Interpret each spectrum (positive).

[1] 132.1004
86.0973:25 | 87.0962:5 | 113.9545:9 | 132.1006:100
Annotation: C6H14NO2+; most likely C6H13NO2 as [M+H]+. No structure assigned. Eluted at 3.4 min.
Possible structures for C6H13NO2 [M+H]+ (probability): Isoleucine, CCC(C)C(N)C(=O)O 30%; Leucine, CC(C)CC(N)C(=O)O 4%; something else 66%
Peaks: 86.0973 C5H12N+ loss of CH2O2; 132.1006 C6H14NO2+ (precursor)

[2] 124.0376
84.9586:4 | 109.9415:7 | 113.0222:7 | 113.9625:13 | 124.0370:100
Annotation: Composition C6H6NO2+; not identified further. A better scan would help confirm this. Eluted at 2.9 min.

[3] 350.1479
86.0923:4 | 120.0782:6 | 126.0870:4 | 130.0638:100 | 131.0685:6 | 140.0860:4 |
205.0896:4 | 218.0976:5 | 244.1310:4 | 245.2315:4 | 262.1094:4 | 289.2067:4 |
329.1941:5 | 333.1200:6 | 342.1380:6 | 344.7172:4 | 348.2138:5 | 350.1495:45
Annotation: Best ion formula, uncertain: C20H20N3O3+. Eluted at 3.0 min.
Peaks: 120.0782 C8H10N+; 130.0638 C9H8N+; 333.1200 C20H17N2O3+ loss of NH3; 350.1495 C20H20N3O3+ (precursor)

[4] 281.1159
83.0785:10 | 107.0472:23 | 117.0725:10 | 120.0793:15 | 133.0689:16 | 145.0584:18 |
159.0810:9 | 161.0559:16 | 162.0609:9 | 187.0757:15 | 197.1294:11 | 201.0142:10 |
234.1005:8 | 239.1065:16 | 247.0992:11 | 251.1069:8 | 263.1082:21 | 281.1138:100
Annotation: Losses from the precursor: C2H2O to 239.1065. Low-mass fragments fit 145.0584 C5H9N2O3+. Formula: undetermined. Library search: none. Eluted at 3.2 min.

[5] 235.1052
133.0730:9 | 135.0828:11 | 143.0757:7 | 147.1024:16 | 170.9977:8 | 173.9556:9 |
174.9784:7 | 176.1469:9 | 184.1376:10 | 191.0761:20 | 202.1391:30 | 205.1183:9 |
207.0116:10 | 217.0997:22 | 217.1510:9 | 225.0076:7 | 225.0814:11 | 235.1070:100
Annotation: Composition C12H15N2O3+; not identified further. A better scan would help confirm this. Eluted at 2.9 min.

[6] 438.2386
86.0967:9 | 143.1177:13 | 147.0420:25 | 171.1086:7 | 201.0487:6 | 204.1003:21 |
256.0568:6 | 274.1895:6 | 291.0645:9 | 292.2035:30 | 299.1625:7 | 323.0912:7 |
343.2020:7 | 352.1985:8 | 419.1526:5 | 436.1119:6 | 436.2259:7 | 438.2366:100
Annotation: [M+H]+ of C25H31N3O4; best candidate, uncertain: Dicoumaroyl Spermidine, O=C(C=Cc1ccc(O)cc1)NCCCCNCCCNC(=O)C=Cc1ccc(O)cc1. Eluted at 2.9 min.
Possible structures for C25H31N3O4 [M+H]+ (probability): Dicoumaroyl Spermidine, O=C(C=Cc1ccc(O)cc1)NCCCCNCCCNC(=O)C=Cc1ccc(O)cc1 52%; NCCCNCCCCN(C(=O)C=Cc1ccc(O)cc1)C(=O)C=Cc1ccc(O)cc1 4%; something else 44%
Peaks: 86.0967 C5H12N+; 143.1177 C7H15N2O+; 147.0420 C9H7O2+; 204.1003 C12H14NO2+; 256.0568 C14H10NO4+; 274.1895 C16H24N3O+; 292.2035 C21H26N+; 299.1625 C19H23O3+; 352.1985 C21H26N3O2+ loss of C4H6O2; 438.2366 C25H32N3O4+ (precursor)

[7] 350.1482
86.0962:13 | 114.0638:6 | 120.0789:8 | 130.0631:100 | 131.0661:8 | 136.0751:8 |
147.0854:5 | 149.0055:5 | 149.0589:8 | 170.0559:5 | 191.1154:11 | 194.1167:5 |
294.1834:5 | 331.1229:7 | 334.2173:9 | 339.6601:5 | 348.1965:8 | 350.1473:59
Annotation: Best ion formula, uncertain: C20H20N3O3+. Eluted at 3.0 min.
Peaks: 86.0962 C5H12N+; 114.0638 C4H8N3O+; 120.0789 C8H10N+; 130.0631 C9H8N+; 136.0751 C8H10NO+; 149.0589 C9H9O2+; 170.0559 C6H8N3O3+; 191.1154 C11H15N2O+; 350.1473 C20H20N3O3+ (precursor)

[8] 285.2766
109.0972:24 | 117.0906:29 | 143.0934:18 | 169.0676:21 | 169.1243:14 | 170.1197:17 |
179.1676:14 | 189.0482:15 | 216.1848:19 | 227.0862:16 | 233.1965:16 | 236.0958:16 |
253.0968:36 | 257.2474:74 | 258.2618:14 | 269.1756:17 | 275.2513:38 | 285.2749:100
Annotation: Formula: undetermined. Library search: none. Eluted at 3.4 min.

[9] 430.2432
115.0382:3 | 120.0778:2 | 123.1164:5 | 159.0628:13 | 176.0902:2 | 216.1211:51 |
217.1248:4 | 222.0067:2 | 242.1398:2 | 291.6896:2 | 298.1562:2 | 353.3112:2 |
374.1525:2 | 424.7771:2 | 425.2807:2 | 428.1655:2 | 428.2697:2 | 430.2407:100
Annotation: Likely COC(=O)CCC(=O)OCCN1C(C)(C)CC(OC(=O)CCC(=O)OC)CC1(C)C (C21H35NO8, [M+H]+). Eluted at 3.1 min.
Possible structures for C21H35NO8 [M+H]+ (probability): COC(=O)CCC(=O)OCCN1C(C)(C)CC(OC(=O)CCC(=O)OC)CC1(C)C 75%; something else 25%
Peaks: 115.0382 C5H7O3+ (piece *C(=O)CCC(=O)OC); 123.1164 C9H15+; 159.0628 C7H11O4+ (piece *CCOC(=O)CCC(=O)OC); 176.0902 C7H14NO4+; 216.1211 C10H18NO4+; 430.2407 C21H36NO8+ (precursor)

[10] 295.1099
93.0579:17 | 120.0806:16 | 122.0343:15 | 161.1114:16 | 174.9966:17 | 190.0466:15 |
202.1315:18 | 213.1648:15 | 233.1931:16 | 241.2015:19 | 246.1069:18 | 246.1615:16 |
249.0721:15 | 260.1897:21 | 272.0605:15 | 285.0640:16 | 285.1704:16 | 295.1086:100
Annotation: Composition C14H19N2O3S+; not identified further. A better scan would help confirm this. Much of the strong signal is not assigned to this ion. Eluted at 3.1 min.

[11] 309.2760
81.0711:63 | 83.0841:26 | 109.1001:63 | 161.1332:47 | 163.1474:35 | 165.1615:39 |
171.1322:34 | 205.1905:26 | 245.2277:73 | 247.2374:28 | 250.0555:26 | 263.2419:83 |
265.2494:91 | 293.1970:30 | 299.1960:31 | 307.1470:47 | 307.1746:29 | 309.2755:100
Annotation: Low-mass fragments fit 163.1474 C12H19+, 83.0841 C6H11+. Formula: undetermined. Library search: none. Eluted at 2.9 min.

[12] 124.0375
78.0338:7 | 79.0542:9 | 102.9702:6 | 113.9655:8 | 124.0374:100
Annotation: Composition C6H6NO2+; not identified further. A better scan would help confirm this. Eluted at 3.0 min.

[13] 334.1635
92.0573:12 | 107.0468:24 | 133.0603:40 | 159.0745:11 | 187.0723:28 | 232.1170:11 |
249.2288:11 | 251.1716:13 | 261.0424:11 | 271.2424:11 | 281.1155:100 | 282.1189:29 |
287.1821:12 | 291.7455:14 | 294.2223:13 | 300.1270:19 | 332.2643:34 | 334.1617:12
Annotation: Best ion formula, uncertain: C18H24NO5+. Eluted at 3.3 min.

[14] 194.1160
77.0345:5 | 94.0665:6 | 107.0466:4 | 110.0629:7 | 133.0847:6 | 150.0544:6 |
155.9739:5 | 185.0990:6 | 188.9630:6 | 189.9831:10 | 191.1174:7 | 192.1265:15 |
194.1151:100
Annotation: Best ion formula, uncertain: C11H16NO2+. A better scan would help confirm this. Eluted at 3.1 min.

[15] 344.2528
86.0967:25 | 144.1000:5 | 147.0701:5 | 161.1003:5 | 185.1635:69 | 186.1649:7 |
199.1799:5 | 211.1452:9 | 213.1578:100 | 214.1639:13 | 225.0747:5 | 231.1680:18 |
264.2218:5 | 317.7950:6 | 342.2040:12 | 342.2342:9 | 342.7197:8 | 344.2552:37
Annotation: [M+H]+ of C17H33N3O4; a weak lead is Ile-Val-Leu, CCC(C)C(N)C(=O)NC(C(=O)NC(CC(C)C)C(=O)O)C(C)C or something close to it. Eluted at 2.9 min.
Peaks: 86.0967 C5H12N+; 144.1000 C7H14NO2+; 185.1635 C10H21N2O+; 199.1799 C11H23N2O+; 211.1452 C16H19+; 213.1578 C11H21N2O2+; 231.1680 C11H23N2O3+; 344.2552 C17H34N3O4+ (precursor)

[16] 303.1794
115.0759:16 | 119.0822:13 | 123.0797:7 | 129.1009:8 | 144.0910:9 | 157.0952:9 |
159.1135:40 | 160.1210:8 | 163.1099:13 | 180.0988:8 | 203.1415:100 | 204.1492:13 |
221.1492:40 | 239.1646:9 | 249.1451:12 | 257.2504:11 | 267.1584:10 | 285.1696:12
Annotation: Best ion formula, uncertain: C15H27O6+. Eluted at 2.9 min.
Peaks: 115.0759 C6H11O2+; 123.0797 C8H11O+; 163.1099 C11H15O+; 203.1415 C14H19O+; 249.1451 C15H21O3+ loss of 3 H2O; 267.1584 C15H23O4+ loss of 2 H2O; 285.1696 C15H25O5+ loss of H2O

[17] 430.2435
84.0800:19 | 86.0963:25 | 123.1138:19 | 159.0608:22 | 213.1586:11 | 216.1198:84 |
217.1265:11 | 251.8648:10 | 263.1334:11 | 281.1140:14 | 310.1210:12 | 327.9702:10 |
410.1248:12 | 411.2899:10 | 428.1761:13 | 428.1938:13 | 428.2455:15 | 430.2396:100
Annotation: Composition C21H36NO8+; not identified further. A better scan would help confirm this. Eluted at 3.1 min.

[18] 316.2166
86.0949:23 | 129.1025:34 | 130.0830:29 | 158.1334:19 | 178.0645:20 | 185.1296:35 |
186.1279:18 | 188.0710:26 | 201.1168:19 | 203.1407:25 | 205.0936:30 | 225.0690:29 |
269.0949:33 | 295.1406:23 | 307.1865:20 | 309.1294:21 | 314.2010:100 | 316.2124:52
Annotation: Low-mass fragments fit 129.1025 C6H13N2O+, 86.0949 C5H12N+. Commonly read as 86.0949 (leucine or isoleucine immonium), though other structures fit. Formula: undetermined. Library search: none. Eluted at 2.8 min.

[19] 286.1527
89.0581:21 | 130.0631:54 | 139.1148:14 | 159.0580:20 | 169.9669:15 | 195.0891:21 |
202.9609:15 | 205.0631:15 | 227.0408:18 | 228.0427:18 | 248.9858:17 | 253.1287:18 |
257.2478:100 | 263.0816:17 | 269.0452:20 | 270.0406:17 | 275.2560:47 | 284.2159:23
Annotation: Losses from the precursor: C3H9NO2 to 195.0891. Low-mass fragments fit 89.0581 C4H9O2+. Commonly read as 89.0581 (polyethylene glycol unit), though other structures fit. Formula: undetermined. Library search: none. Eluted at 3.3 min.

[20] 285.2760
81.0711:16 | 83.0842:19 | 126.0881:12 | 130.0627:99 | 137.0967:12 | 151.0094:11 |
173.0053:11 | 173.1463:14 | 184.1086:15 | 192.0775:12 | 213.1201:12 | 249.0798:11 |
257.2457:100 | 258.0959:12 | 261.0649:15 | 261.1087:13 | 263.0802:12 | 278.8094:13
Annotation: Losses from the precursor: C2H4 to 257.2457. Low-mass fragments fit 83.0842 C6H11+. Formula: undetermined. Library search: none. Eluted at 3.2 min.

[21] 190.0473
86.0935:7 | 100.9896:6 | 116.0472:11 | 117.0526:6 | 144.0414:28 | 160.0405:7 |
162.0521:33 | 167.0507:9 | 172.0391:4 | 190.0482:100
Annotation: Best ion formula, uncertain: C10H8NO3+. A better scan would help confirm this. Eluted at 3.1 min.

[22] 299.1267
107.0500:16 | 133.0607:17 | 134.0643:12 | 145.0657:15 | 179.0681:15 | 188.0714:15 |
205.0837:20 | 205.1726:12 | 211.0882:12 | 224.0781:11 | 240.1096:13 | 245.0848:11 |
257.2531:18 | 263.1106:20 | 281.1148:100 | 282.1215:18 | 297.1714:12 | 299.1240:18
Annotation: Composition C18H19O4+; not identified further. Eluted at 3.3 min.

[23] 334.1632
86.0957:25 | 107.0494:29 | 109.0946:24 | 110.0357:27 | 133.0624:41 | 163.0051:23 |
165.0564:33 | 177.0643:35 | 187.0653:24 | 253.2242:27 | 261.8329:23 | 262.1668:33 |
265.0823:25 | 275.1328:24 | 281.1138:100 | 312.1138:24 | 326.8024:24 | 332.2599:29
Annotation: Best ion formula, uncertain: C18H24NO5+. Eluted at 3.3 min.

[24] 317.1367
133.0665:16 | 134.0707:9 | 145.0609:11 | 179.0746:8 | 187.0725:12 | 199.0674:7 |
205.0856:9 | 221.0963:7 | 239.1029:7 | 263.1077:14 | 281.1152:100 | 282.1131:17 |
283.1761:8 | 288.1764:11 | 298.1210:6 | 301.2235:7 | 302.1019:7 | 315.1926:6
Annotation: C18H21O5+; most likely C18H20O5 as [M+H]+. No structure assigned. Eluted at 3.3 min.
Peaks: 187.0725 C12H11O2+; 205.0856 C12H13O3+; 221.0963 C16H13O+ loss of C2H8O4; 239.1029 C16H15O2+ loss of C2H6O3; 281.1152 C18H17O3+ loss of 2 H2O

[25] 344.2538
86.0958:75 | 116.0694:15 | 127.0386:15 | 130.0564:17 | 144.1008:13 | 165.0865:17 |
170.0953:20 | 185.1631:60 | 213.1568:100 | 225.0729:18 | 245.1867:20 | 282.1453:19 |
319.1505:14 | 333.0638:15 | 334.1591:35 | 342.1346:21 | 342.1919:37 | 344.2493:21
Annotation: C17H34N3O4+; most likely C17H33N3O4 as [M+H]+. No structure assigned. A better scan would help confirm this. Eluted at 2.9 min.
Possible structures for C17H33N3O4 [M+H]+ (probability): Ile-Val-Ile, CCC(C)C(N)C(=O)NC(C(=O)NC(C(=O)O)C(C)CC)C(C)C 15%; Leu-Val-Ile, CCC(C)C(NC(=O)C(NC(=O)C(N)CC(C)C)C(C)C)C(=O)O 6%; Leu-Val-Leu, CC(C)CC(N)C(=O)NC(C(=O)NC(CC(C)C)C(=O)O)C(C)C 4%; Val-Ile-Ile, CCC(C)C(NC(=O)C(NC(=O)C(N)C(C)C)C(C)CC)C(=O)O 4%; Ile-Val-Leu, CCC(C)C(N)C(=O)NC(C(=O)NC(CC(C)C)C(=O)O)C(C)C 4%; something else 67%
Peaks: 86.0958 C5H12N+; 116.0694 C5H10NO2+; 127.0386 C6H7O3+; 144.1008 C7H14NO2+; 165.0865 C5H13N2O4+; 170.0953 C12H12N+; 185.1631 C10H21N2O+; 213.1568 C11H21N2O2+; 344.2493 C17H34N3O4+ (precursor)

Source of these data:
Species: Mus musculus
Mass spectrometer: maXis
Study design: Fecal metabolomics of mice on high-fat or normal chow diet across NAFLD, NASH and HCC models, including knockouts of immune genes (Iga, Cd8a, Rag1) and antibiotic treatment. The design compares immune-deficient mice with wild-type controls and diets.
Sample metadata: health: NASH,lean, adenomas; treatment: normal chow diet; strain: C57Bl/6; time: 11 months; extract: ethanol-water (9:1); genotype: wild type; method: reverse phase C18, ESI positive, maXis Impact HD; material: feces; antibiotics: none
Title: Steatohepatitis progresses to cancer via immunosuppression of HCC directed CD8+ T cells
